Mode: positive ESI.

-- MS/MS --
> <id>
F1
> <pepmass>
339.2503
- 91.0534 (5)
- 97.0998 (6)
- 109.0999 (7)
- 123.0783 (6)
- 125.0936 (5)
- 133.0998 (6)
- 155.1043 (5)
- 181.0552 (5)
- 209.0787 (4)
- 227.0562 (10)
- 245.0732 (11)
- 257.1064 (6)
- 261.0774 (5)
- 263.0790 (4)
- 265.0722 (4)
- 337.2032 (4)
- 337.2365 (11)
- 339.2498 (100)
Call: Ion formula probably C18H36NaO4+. This ion alone may not settle the call. Retention time: 405 s.

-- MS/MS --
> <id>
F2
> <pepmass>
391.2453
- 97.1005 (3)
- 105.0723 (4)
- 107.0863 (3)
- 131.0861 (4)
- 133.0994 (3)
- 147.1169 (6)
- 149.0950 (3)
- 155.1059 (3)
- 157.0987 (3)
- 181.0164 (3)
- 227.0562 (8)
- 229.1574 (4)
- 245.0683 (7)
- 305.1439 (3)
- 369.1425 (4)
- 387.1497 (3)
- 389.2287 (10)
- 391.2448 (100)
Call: Ion formula probably C21H36NaO5+. This scan alone may not settle the call. Retention time: 411 s.

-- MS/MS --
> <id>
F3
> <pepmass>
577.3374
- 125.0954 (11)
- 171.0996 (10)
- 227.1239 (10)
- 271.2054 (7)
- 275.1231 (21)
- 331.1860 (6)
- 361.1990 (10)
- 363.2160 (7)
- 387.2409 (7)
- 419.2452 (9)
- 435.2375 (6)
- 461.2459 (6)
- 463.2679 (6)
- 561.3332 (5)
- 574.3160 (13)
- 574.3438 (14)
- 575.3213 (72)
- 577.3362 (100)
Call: Formula: undetermined. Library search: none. Retention time: 416 s.

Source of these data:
Sample origin: Homo sapiens
MS platform: maXis
Preparation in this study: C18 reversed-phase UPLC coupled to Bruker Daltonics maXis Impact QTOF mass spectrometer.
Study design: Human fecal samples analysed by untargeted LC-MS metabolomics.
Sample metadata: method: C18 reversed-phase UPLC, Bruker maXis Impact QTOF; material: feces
Data set: ONR - Human- QTOF
